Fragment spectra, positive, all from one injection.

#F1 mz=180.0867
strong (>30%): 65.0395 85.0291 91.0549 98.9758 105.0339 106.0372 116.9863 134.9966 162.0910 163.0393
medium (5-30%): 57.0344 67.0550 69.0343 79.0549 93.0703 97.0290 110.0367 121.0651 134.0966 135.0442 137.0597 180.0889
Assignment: Best ion formula, uncertain: C6H14NO5+. Much of the strong signal is not assigned to this ion. Collision energy 27.5.

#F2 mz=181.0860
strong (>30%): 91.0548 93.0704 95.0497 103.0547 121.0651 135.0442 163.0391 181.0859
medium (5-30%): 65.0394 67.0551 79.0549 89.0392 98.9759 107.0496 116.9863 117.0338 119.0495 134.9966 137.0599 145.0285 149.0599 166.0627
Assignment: The ion is C10H13O3+. Estimated probability 1.00. Collision energy 27.5.
Peak assignments: m/z 181.0859 precursor; m/z 166.0627 C9H10O3+•; m/z 149.0599 C9H9O2+ loss of CH4O; m/z 137.0599 C8H9O2+ loss of C2H4O; m/z 135.0442 C8H7O2+ loss of C2H6O; m/z 121.0651 C8H9O+ loss of C2H4O2; m/z 119.0495 C8H7O+ loss of C2H6O2; m/z 117.0338 C8H5O+ loss of C2H8O2; m/z 107.0496 C7H7O+ loss of C3H6O2; m/z 103.0547 C8H7+ loss of C2H6O3; m/z 95.0497 C6H7O+ loss of C4H6O2; m/z 93.0704 C7H9+ loss of C3H4O3; m/z 91.0548 C7H7+ loss of C3H6O3; m/z 89.0392 C7H5+ loss of C3H8O3; m/z 79.0549 C6H7+; m/z 67.0551 C5H7+; m/z 65.0394 C5H5+

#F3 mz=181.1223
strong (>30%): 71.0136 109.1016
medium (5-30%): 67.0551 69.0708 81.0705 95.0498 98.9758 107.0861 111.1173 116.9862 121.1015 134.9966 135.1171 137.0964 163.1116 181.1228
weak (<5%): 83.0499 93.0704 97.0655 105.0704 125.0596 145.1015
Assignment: Likely formula C11H16O2 ([M+H]+, ion C11H17O2+). Estimated probability 0.85. Collision energy 27.5.
Possible structures for C11H16O2 [M+H]+ (probability): 5% 4,4-dimethyl-6-oxaspiro[4.5]dec-7-en-9-one, CC1(C)CCCC12CC(=O)C=CO2; 5% 9-methyl-1-oxaspiro[5.5]undec-2-en-4-one, CC1CCC2(CC1)CC(=O)C=CO2; 3% 3,3-dimethyl-6-oxaspiro[4.5]dec-7-en-9-one, CC1(C)CCC2(CC(=O)C=CO2)C1; 87% none of these
Peak assignments: m/z 181.1228 precursor; m/z 163.1116 C11H15O+ loss of H2O; m/z 145.1015 C11H13+ loss of 2 H2O; m/z 137.0964 C9H13O+ loss of C2H4O; m/z 135.1171 C10H15+ loss of CH2O2; m/z 125.0596 C7H9O2+ loss of C4H8; m/z 121.1015 C9H13+ loss of C2H4O2; m/z 111.1173 C8H15+ loss of C3H2O2; m/z 109.1016 C8H13+ loss of C3H4O2; m/z 107.0861 C8H11+ loss of C3H6O2; m/z 105.0704 C8H9+ loss of C3H8O2; m/z 97.0655 C6H9O+ loss of C5H8O; m/z 95.0498 C6H7O+ loss of C5H10O; m/z 83.0499 C5H7O+ loss of C6H10O; m/z 81.0705 C6H9+; m/z 71.0136 C3H3O2+; m/z 69.0708 C5H9+; m/z 67.0551 C5H7+

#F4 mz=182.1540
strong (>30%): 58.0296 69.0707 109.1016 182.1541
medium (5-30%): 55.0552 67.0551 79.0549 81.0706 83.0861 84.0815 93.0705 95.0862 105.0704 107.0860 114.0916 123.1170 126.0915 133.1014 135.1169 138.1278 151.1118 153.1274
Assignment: Likely formula C11H19NO ([M+H]+, ion C11H20NO+). Estimated probability 0.84. Collision energy 27.5.
Peak assignments: m/z 182.1541 precursor; m/z 153.1274 C10H17O+ loss of CH3N; m/z 151.1118 C10H15O+ loss of CH5N; m/z 138.1278 C9H16N+ loss of C2H4O; m/z 135.1169 C10H15+ loss of CH5NO; m/z 133.1014 C10H13+ loss of CH7NO; m/z 126.0915 C7H12NO+ loss of C4H8; m/z 123.1170 C9H15+ loss of C2H5NO; m/z 114.0916 C6H12NO+ loss of C5H8; m/z 109.1016 C8H13+ loss of C3H7NO; m/z 107.0860 C8H11+ loss of C3H9NO; m/z 105.0704 C8H9+ loss of C3H11NO; m/z 95.0862 C7H11+ loss of C4H9NO; m/z 93.0705 C7H9+ loss of C4H11NO; m/z 84.0815 C5H10N+ loss of C6H10O; m/z 83.0861 C6H11+ loss of C5H9NO; m/z 81.0706 C6H9+; m/z 79.0549 C6H7+; m/z 69.0707 C5H9+; m/z 67.0551 C5H7+; m/z 58.0296 C2H4NO+; m/z 55.0552 C4H7+

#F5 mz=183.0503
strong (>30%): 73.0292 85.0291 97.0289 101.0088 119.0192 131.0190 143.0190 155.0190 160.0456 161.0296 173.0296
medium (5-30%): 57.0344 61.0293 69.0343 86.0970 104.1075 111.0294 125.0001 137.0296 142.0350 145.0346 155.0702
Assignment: Mass differences fit C2H4 to 155.0190. Collision energy 27.5.

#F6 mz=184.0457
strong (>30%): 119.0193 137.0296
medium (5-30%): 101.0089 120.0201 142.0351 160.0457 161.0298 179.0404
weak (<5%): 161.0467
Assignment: Reads as magnesium adduct ion (MgC6H10NO4+). Estimated probability 0.63. Collision energy 27.5.

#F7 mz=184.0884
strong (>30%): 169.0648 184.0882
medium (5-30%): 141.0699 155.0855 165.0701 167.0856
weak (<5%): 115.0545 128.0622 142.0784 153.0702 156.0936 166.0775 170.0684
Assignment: Fragments with one fitting formula: 155.0855 C12H11+, 141.0699 C11H9+, 115.0545 C9H7+. Collision energy 27.5.

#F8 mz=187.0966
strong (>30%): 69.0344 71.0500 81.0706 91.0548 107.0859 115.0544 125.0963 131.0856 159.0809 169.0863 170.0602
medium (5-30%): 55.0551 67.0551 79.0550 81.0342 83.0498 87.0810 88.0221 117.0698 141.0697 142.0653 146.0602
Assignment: Mass differences fit H2O to 169.0863, C5H8O4 to 55.0551. Fragments with one fitting formula: 142.0653 C10H8N+, 125.0963 C8H13O+, 107.0859 C8H11+, 87.0810 C5H11O+, 83.0498 C5H7O+, 81.0706 C6H9+, 81.0342 C5H5O+. Collision energy 27.5.

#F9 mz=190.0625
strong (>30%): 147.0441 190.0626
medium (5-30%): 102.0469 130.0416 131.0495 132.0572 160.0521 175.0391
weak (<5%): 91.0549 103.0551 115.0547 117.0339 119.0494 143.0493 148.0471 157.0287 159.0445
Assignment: Reads as calcium adduct ion (CaC5H14N2O3+). Estimated probability 0.70. Collision energy 27.5.

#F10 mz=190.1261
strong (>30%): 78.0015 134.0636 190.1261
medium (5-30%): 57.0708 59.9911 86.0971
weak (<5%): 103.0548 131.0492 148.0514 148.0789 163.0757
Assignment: Likely formula C9H19NOS ([M+H]+, ion C9H20NOS+). Estimated probability 0.86. Collision energy 27.5.
Peak assignments: m/z 190.1261 precursor; m/z 148.0789 C6H14NOS+ loss of C3H6; m/z 134.0636 C5H12NOS+ loss of C4H8; m/z 86.0971 C5H12N+; m/z 78.0015 CH4NOS+; m/z 59.9911 CH2NS+; m/z 57.0708 C4H9+

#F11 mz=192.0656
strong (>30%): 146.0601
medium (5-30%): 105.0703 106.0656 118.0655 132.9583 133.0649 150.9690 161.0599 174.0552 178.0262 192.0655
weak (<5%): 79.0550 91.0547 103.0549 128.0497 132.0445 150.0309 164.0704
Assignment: Tentatively (2-oxo-2,3-dihydro-1H-indol-3-yl)acetic acid, O=C(O)CC1C(O)=Nc2ccccc21 (C10H9NO3, [M+H]+). This spectrum alone may not be enough to confirm it. Estimated probability 0.51. Collision energy 27.5.
Possible structures for C10H9NO3 [M+H]+ (probability): 51% (2-oxo-2,3-dihydro-1H-indol-3-yl)acetic acid, O=C(O)CC1C(O)=Nc2ccccc21; 49% none of these
Peak assignments: m/z 192.0655 precursor; m/z 174.0552 C10H8NO2+ loss of H2O; m/z 146.0601 C9H8NO+ loss of CH2O2; m/z 133.0649 C9H9O+ loss of CHNO2; m/z 128.0497 C9H6N+ loss of CH2O2 + H2O; m/z 118.0655 C8H8N+ loss of C2H2O3; m/z 106.0656 C7H8N+ loss of C3H2O3; m/z 105.0703 C8H9+ loss of C2HNO3

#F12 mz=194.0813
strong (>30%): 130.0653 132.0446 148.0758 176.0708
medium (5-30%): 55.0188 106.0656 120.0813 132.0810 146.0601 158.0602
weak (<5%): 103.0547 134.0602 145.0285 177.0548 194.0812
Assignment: Tentatively 4-(2-aminophenyl)-4-oxobutanoic acid, Nc1ccccc1C(=O)CCC(=O)O (C10H11NO3, [M+H]+). Estimated probability 0.50. Collision energy 27.5.
Possible structures for C10H11NO3 [M+H]+ (probability): 50% 4-(2-aminophenyl)-4-oxobutanoic acid, Nc1ccccc1C(=O)CCC(=O)O; 50% none of these
Peak assignments: m/z 194.0812 precursor; m/z 176.0708 C10H10NO2+ loss of H2O; m/z 158.0602 C10H8NO+ loss of 2 H2O; m/z 148.0758 C9H10NO+ loss of CH2O2; m/z 146.0601 C9H8NO+ loss of CH4O2; m/z 134.0602 C8H8NO+ loss of C2H4O2; m/z 132.0810 C9H10N+ loss of CH2O3; m/z 132.0446 C8H6NO+ loss of C2H6O2; m/z 130.0653 C9H8N+ loss of CH2O2 + H2O; m/z 120.0813 C8H10N+ loss of C2H2O3; m/z 106.0656 C7H8N+ loss of C3H4O3; m/z 55.0188 C3H3O+

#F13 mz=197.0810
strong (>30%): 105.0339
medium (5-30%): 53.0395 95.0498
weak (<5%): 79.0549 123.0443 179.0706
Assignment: Likely 2,3-dihydroxypropyl benzoate, O=C(OCC(O)CO)c1ccccc1 (C10H12O4, [M+H]+). Likely class: Benzene and substituted derivatives. Estimated probability 0.71. Collision energy 27.5.
Possible structures for C10H12O4 [M+H]+ (probability): 71% 2,3-dihydroxypropyl benzoate, O=C(OCC(O)CO)c1ccccc1; 29% none of these
Peak assignments: m/z 105.0339 C7H5O+ benzoyl; m/z 95.0498 C6H7O+; m/z 79.0549 C6H7+; m/z 53.0395 C4H5+

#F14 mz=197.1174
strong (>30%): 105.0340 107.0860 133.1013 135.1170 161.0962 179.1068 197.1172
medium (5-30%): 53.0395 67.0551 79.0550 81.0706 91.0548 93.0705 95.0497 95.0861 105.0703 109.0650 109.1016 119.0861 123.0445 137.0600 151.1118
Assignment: Likely Loliolide, CC1(C)CC(O)CC2(C)OC(=O)C=C12 (C11H16O3, [M+H]+). Likely class: Benzofurans. Estimated probability 0.82. Collision energy 27.5.
Possible structures for C11H16O3 [M+H]+ (probability): 82% Loliolide, CC1(C)CC(O)CC2(C)OC(=O)C=C12; 18% none of these
Peak assignments: m/z 197.1172 precursor; m/z 179.1068 C11H15O2+ loss of H2O; m/z 161.0962 C11H13O+ loss of 2 H2O; m/z 151.1118 C10H15O+ loss of CH2O2; m/z 137.0600 C8H9O2+ loss of C3H8O; m/z 135.1170 C10H15+ loss of CH2O3; m/z 133.1013 C10H13+ loss of CH2O2 + H2O; m/z 123.0445 C7H7O2+ loss of C4H10O; m/z 119.0861 C9H11+ loss of C2H6O3; m/z 109.1016 C8H13+ loss of C3H4O3; m/z 109.0650 C7H9O+ loss of C4H8O2; m/z 107.0860 C8H11+ loss of C3H6O3; m/z 105.0703 C8H9+ loss of C3H8O3; m/z 105.0340 C7H5O+ loss of C4H12O2; m/z 95.0861 C7H11+; m/z 95.0497 C6H7O+; m/z 93.0705 C7H9+; m/z 91.0548 C7H7+; m/z 81.0706 C6H9+; m/z 79.0550 C6H7+; m/z 67.0551 C5H7+; m/z 53.0395 C4H5+

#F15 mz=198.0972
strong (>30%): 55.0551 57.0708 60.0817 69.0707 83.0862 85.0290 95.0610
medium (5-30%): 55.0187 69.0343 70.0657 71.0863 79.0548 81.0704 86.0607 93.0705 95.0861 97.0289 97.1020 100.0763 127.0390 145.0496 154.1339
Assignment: The ion is C6H16NO6+. Estimated probability 0.95. Collision energy 27.5.
Peak assignments: m/z 145.0496 C6H9O4+ loss of 2 H2O + NH3; m/z 127.0390 C6H7O3+ loss of H9NO3; m/z 97.0289 C5H5O2+; m/z 85.0290 C4H5O2+; m/z 71.0863 C5H11+; m/z 69.0707 C5H9+; m/z 69.0343 C4H5O+; m/z 57.0708 C4H9+; m/z 55.0551 C4H7+; m/z 55.0187 C3H3O+

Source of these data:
Source given for the study: Platycodon grandiflorus
Instrument: Q Exactive
Data set: Reference metabolome of Platycodon grandiflorus, several tissues, redundant spectra removed
